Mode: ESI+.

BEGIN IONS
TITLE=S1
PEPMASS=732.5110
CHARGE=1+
83.0856 95 C6H11+
85.1013 737 C6H13+
87.0441 262 C4H7O2+
89.0597 940 C4H9O2+
95.0857 101 C7H11+
99.1170 75 C7H15+
103.0390 999 C4H7O3+
103.0751 89 C5H11O2+
107.0855 76 C8H11+
125.0960 133
131.0704 78 C6H11O3+
133.0860 548 C6H13O3+
147.0651 98 C6H11O4+
175.0961 102 C8H15O4+
177.1120 123 C8H17O4+
189.1123 109 C9H17O4+
227.1274 148 C12H19O4+
732.5073 122 C35H74NO14+ (precursor)
END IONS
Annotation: Best ion formula, uncertain: C35H74NO14+. This spectrum alone may not be enough to confirm it. Observed at 6.2 min.

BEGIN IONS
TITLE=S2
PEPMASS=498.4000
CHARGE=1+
83.0856 27
85.1013 712 C6H13+
87.0443 38
89.0598 999 C4H9O2+
97.1013 24
99.1168 60 C7H15+
103.0753 32
133.0859 531 C6H13O3+
141.1636 49 C10H21+
177.1120 171 C8H17O4+
239.1487 23
283.1751 221 C12H27O7+
323.2048 25
341.2174 57 C15H33O8+ (C10H23N lost)
481.3745 72 C25H53O8+ (NH3 lost)
END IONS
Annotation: Tentatively CCCCCCCCCCCOCCOCCOCCOCCOCCOCCOCCO or a related isomer (C25H52O8, [M+NH4]+). Likely class: Organooxygen compounds. Observed at 6.2 min.
Candidates for C25H52O8 [M+NH4]+, with the chance of each: CCCCCCCCCCCOCCOCCOCCOCCOCCOCCOCCO, p=0.54 | not listed, p=0.46

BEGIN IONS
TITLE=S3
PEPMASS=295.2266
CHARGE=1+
79.0544 245 C6H7+
81.0336 238 C5H5O+
81.0700 361 C6H9+
91.0543 167 C7H7+
93.0699 371 C7H9+
95.0492 363 C6H7O+
95.0855 213 C7H11+
105.0699 222 C8H9+ (C10H22O3 lost)
107.0855 299 C8H11+ (C10H20O3 lost)
109.1011 138 C8H13+ (C10H18O3 lost)
119.0855 170 C9H11+ (C9H20O3 lost)
121.1012 144 C9H13+ (C9H18O3 lost)
133.1011 240 C10H13+ (C8H18O3 lost)
147.1168 172 C11H15+ (C7H16O3 lost)
151.1119 472 C10H15O+ (C8H16O2 lost)
161.1325 237 C12H17+ (C6H14O3 lost)
165.1275 191 C11H17O+ (C7H14O2 lost)
277.2163 999 C18H29O2+ (H2O lost)
END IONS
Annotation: Likely formula C18H30O3 ([M+H]+, ion C18H31O3+). Likely class: Fatty Acyls. Observed at 6.2 min.

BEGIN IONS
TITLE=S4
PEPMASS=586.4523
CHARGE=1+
83.0858 21
85.1013 524 C6H13+
87.0442 77 C4H7O2+
89.0598 999 C4H9O2+
97.1011 20
99.1168 46 C7H15+
103.0754 32
117.0909 30
131.0705 25
133.0859 562 C6H13O3+
141.1635 27
177.1121 152 C8H17O4+
221.1386 30
371.2277 113 C16H35O9+
569.4261 36
586.4492 30 C29H64NO10+ (precursor)
END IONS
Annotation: Tentatively CCCCCCCCCCCOCCOCCOCCOCCOCCOCCOCCOCCOCCO or a related isomer (C29H60O10, [M+NH4]+). Observed at 6.2 min.
Candidates for C29H60O10 [M+NH4]+, with the chance of each: CCCCCCCCCCCOCCOCCOCCOCCOCCOCCOCCOCCOCCO, p=0.69 | not listed, p=0.31

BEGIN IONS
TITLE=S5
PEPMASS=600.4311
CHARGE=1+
85.1012 775 C6H13+
87.0441 272 C4H7O2+
89.0598 861 C4H9O2+
99.1168 61 C7H15+
103.0389 999 C4H7O3+
103.0752 92 C5H11O2+
111.1168 44 C8H15+
117.0908 64 C6H13O2+
131.0701 109 C6H11O3+
133.0858 487 C6H13O3+
141.1637 57 C10H21+
147.0653 131 C6H11O4+
175.0965 41 C8H15O4+
177.1120 168 C8H17O4+
191.0912 68 C8H15O5+
235.1175 64 C10H19O6+
385.2067 158 C16H33O10+
583.4386 48
END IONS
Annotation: Likely formula C29H58O11 ([M+NH4]+, ion C29H62NO11+). Observed at 6.2 min.

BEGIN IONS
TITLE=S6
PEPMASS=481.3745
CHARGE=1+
81.0700 101 C6H9+
83.0856 125 C6H11+
85.1013 527 C6H13+
87.0441 48 C4H7O2+
89.0598 999 C4H9O2+
93.0699 44 C7H9+
95.0855 89 C7H11+
97.1012 193 C7H13+
99.1170 39
107.0855 76 C8H11+
109.1011 52 C8H13+
121.1013 35
125.0960 192
133.0859 446 C6H13O3+
177.1123 128 C8H17O4+
189.1117 92 C9H17O4+
227.1275 50 C12H19O4+
283.1757 112 C12H27O7+ (C13H26O lost)
END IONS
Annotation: Likely formula C25H52O8 ([M+H]+, ion C25H53O8+). Likely class: Organooxygen compounds. A better scan would help confirm this. Observed at 6.2 min.
Candidates for C25H52O8 [M+H]+, with the chance of each: CCCCCCCCCCCOCCOCCOCCOCCOCCOCCOCCO, p=0.30 | not listed, p=0.70

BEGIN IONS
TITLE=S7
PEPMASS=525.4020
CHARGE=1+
81.0699 50 C6H9+
83.0857 44 C6H11+
85.1013 460 C6H13+
87.0442 110 C4H7O2+
89.0598 999 C4H9O2+
93.0700 27
95.0854 36
97.1012 39
99.1170 37
107.0858 38
117.0911 31
121.0645 49 C8H9O+
125.0962 29
133.0860 455 C6H13O3+
165.0914 32
177.1125 84 C8H17O4+
291.1962 31
327.2012 43 C14H31O8+ (C13H26O lost)
END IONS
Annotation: Tentatively CCCCCCCCCCCOCCOCCOCCOCCOCCOCCOCCOCCO or a related isomer (C27H56O9, [M+H]+). Likely class: Organooxygen compounds. Observed at 6.2 min.
Candidates for C27H56O9 [M+H]+, with the chance of each: CCCCCCCCCCCOCCOCCOCCOCCOCCOCCOCCOCCO, p=0.53 | not listed, p=0.47

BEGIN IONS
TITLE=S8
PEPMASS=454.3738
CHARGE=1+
83.0857 36
85.1013 806 C6H13+
87.0440 29
89.0598 999 C4H9O2+
97.1013 34
99.1168 83 C7H15+
103.0753 40 C5H11O2+
133.0859 682 C6H13O3+
141.1638 79 C10H21+
151.0966 37
177.1120 112 C8H17O4+
195.1228 35
221.1381 34
239.1489 349 C10H23O6+
279.1801 29
283.1755 25
297.1908 126 C13H29O7+ (C10H23N lost)
437.3470 123 C23H49O7+ (NH3 lost)
END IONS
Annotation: Likely formula C23H48O7 ([M+NH4]+, ion C23H52NO7+). Likely class: Organooxygen compounds. Observed at 6.2 min.
Candidates for C23H48O7 [M+NH4]+, with the chance of each: CCCCCCCCCCCOCCOCCOCCOCCOCCOCCO, p=0.10 | CCCCCCCCCCOCC(C)OCCOCCOCCOCCOCCO (in silico), p=0.10 | not listed, p=0.80

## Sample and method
Species named by the depositors: Homo sapiens
MS platform: Q Exactive
This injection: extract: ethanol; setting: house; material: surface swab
Title: Homechem LCMS data
Tags: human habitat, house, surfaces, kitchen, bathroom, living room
